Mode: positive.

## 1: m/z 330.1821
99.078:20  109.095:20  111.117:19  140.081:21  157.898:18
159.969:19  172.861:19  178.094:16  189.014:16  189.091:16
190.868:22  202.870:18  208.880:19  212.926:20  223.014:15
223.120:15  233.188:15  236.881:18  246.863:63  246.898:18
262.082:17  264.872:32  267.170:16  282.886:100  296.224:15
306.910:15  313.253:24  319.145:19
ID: No confident formula. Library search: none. Observed at 4.8 min.

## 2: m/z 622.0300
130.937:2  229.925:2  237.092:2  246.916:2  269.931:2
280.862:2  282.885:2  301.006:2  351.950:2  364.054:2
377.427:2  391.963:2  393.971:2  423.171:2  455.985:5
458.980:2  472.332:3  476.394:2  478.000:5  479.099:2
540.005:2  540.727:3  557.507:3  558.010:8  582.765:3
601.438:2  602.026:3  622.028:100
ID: Mass differences fit HF to 602.026, CH2O2 + H2O to 558.010. No confident formula. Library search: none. Observed at 5.0 min.

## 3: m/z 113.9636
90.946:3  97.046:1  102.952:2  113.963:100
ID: Reads as inorganic or metal-containing ion. A better scan would help confirm this. Observed at 5.1 min.

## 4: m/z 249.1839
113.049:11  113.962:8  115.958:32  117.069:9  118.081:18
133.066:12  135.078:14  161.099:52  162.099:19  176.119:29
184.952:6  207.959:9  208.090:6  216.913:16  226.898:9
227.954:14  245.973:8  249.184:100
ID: The ion is C16H25O2+. A better scan would help confirm this. Some main peaks are unassigned, so the spectrum may be mixed. Observed at 5.7 min.

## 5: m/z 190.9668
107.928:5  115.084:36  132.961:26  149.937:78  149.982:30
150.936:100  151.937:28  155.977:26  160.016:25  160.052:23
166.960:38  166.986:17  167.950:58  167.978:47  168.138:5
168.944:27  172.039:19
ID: Reads as inorganic or metal-containing ion. A better scan would help confirm this. Observed at 5.8 min.

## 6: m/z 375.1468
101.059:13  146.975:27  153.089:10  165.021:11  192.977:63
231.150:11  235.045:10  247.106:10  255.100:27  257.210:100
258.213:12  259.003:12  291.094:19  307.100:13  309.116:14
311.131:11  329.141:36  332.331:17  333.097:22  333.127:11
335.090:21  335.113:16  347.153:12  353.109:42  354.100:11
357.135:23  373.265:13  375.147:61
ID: Mass differences fit H2O to 357.135, CH2O2 to 329.141, CH2O2 + H2O to 311.131. No confident formula. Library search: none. Observed at 5.8 min.

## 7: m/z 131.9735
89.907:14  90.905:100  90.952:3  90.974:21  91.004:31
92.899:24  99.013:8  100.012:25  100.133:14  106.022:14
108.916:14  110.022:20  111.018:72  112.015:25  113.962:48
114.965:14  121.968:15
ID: Mass differences fit H2O to 113.962. No confident formula. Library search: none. Observed at 5.9 min.

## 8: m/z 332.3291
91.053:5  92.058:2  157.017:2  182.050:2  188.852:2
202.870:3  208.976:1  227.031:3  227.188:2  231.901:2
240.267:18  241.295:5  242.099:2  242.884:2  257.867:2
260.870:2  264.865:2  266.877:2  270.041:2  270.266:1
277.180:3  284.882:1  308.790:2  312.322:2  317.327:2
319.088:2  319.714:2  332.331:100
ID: The ion is C23H42N+. A better scan would help confirm this. Observed at 6.0 min.

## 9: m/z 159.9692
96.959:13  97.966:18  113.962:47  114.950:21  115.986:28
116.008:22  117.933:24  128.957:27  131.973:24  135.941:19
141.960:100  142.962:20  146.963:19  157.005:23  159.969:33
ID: Best ion formula, uncertain: C4H2NO4S+. This spectrum alone may not be enough to confirm it. Observed at 6.3 min.

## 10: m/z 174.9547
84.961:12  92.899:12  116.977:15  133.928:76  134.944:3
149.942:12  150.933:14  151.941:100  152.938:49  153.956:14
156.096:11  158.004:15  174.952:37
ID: Reads as inorganic or metal-containing ion. Observed at 6.3 min.

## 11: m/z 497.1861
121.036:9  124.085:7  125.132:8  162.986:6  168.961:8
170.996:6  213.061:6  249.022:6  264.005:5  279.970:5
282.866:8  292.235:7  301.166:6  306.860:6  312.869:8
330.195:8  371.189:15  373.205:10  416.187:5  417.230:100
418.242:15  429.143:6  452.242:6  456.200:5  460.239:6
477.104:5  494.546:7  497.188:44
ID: Mass differences fit SO3 to 417.230. No confident formula. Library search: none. Observed at 6.6 min.

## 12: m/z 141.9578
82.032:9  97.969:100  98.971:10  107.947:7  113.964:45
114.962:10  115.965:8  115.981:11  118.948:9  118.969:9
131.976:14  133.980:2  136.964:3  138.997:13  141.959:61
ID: Reads as inorganic or metal-containing ion. Observed at 6.6 min.

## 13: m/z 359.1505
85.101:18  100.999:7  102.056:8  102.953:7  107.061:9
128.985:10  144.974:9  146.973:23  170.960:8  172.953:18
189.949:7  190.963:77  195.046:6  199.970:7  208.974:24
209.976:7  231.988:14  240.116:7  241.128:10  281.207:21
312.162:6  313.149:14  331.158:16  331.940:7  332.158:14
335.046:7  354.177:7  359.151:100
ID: No confident formula. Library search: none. Observed at 6.7 min.

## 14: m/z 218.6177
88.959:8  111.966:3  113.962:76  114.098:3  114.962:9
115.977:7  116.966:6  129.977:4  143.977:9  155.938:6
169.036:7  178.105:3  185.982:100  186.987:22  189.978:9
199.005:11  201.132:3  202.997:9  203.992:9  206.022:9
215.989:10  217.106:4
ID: Reads as inorganic or metal-containing ion. A better scan would help confirm this. Observed at 6.7 min.

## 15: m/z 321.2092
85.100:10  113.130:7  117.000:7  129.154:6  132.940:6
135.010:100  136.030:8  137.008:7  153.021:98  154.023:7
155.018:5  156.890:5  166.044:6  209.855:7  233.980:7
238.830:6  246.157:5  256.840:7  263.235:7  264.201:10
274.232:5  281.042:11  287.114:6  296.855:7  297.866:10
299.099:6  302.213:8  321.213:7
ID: Candidate ion formulas, none certain: C16H33O4S+ (41% of fragment height). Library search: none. Observed at 6.7 min.

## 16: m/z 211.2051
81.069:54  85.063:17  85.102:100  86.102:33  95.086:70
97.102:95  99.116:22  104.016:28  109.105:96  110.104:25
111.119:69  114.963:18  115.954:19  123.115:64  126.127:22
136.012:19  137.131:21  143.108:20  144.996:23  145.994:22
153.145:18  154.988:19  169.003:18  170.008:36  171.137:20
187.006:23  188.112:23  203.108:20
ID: Best ion formula, uncertain: C14H27O+. Some main peaks are unassigned, so the spectrum may be mixed. Observed at 6.9 min.

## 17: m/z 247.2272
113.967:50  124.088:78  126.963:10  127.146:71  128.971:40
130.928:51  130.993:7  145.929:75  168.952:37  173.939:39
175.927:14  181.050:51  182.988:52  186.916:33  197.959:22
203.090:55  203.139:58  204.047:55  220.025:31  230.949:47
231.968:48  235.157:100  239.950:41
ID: Best ion formula, uncertain: C14H31O3+. Another ion of the same compound would help confirm this. Some main peaks are unassigned, so the spectrum may be mixed. Observed at 6.9 min.

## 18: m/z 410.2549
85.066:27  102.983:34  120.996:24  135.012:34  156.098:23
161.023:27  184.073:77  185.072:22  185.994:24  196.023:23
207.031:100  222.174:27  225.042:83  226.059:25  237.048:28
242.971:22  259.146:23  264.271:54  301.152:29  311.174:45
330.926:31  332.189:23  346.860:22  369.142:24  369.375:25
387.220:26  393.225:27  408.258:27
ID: No confident formula. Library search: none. Observed at 6.9 min.

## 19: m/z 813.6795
98.987:4  156.112:4  177.095:3  184.073:100(C5H15NO4P+)  185.075:9
186.069:3  307.136:4  311.019:3  339.109:4  348.929:3
369.262:3  400.851:3  407.062:3  415.870:3  425.269:4
458.171:4  466.318:4  513.489:3  545.716:2  624.063:3
659.350:3  668.385:2  697.441:2  728.914:3  738.880:3
811.335:4  811.683:11  813.680:21(C47H94N2O6P+ (precursor))
ID: A weak lead: SM 42:2;O2, C47H93N2O6P, [M+H]+. A better scan would help confirm this. Observed at 7.0 min.

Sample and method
Species: Homo sapiens
Instrument: maXis
Dentition stage: Primary
Extract: methanol-water (4:1)
Material: saliva
Method: C18 reverse phase, ESI positive, maXis
Clinical group: severe dental caries
Study: Children Saliva
